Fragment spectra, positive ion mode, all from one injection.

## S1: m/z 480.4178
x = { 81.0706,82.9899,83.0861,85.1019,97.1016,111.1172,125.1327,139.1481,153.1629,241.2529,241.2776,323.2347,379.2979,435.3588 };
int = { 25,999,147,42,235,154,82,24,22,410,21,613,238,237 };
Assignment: Fragments with one fitting formula: 125.1327 C9H17+, 111.1172 C8H15+, 97.1016 C7H13+, 83.0861 C6H11+. Candidate ion formulas, none certain: C31H55NNaO+ (89% of fragment height). It comes off at 754 s.

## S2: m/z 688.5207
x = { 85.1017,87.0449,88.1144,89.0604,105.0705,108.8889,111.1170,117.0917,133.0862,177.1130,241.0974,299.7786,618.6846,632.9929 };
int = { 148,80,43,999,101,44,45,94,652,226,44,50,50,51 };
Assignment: Likely formula C34H70O12 ([M+NH4]+, ion C34H74NO12+). Likely class: Organooxygen compounds. (p = 0.84). It comes off at 649 s.
Ranked candidates for C34H70O12 [M+NH4]+: 0.36 CCCCCCCCCCCCOCCOCCOCCOCCOCCOCCOCCOCCOCCOCCOCCO; 0.04 CCCCCCCCCCC(C)OCCOCCOCCOCCOCCOCCOCCOCCOCCOCCOCCO (in silico); 0.60 other
Peak assignments: m/z 177.1130 C8H17O4+; m/z 133.0862 C6H13O3+; m/z 117.0917 C6H13O2+; m/z 111.1170 C8H15+; m/z 105.0705 C8H9+; m/z 89.0604 C4H9O2+; m/z 87.0449 C4H7O2+; m/z 85.1017 C6H13+

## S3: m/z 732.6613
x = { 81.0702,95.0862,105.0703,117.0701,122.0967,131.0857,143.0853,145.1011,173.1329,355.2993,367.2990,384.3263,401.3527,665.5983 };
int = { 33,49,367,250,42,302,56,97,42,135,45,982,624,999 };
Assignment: Fragments with one fitting formula: 145.1011 C11H13+, 143.0853 C11H11+, 131.0857 C10H11+, 117.0701 C9H9+, 105.0703 C8H9+. Candidate ion formulas, none certain: C45H86N3O4+ (98% of fragment height). It comes off at 728 s.

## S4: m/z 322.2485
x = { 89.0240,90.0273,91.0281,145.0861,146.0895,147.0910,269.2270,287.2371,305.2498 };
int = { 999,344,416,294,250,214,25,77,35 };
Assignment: Fragments with one fitting formula: 89.0240 C3H5O3+. It comes off at 648 s.

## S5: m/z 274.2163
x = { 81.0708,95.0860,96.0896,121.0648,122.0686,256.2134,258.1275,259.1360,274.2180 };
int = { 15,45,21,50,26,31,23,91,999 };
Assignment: Fragments with one fitting formula: 121.0648 C8H9O+, 95.0860 C7H11+. It comes off at 676 s.

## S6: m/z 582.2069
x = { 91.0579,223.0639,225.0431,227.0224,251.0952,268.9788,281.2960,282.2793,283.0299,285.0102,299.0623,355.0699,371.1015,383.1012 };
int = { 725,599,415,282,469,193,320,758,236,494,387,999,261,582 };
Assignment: Likely siloxane background ion. (p = 0.95). It comes off at 688 s.

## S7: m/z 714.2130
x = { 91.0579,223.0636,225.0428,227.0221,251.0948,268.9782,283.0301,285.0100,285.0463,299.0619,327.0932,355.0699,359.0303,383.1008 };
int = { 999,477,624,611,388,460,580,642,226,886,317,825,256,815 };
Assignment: Likely siloxane background ion. (p = 0.95). It comes off at 745 s.

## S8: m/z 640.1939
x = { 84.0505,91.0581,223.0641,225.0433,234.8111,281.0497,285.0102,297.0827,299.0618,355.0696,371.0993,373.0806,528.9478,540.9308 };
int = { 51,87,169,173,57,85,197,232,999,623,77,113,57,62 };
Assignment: Likely siloxane background ion. (p = 0.95). It comes off at 745 s.

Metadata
Source given for the study: environmental samples
Acquired on: Q Exactive
Setting: surface seawater, pier
Method: acidic mobile phase
Material: seawater dissolved organic matter
Project: 2D-DOM I
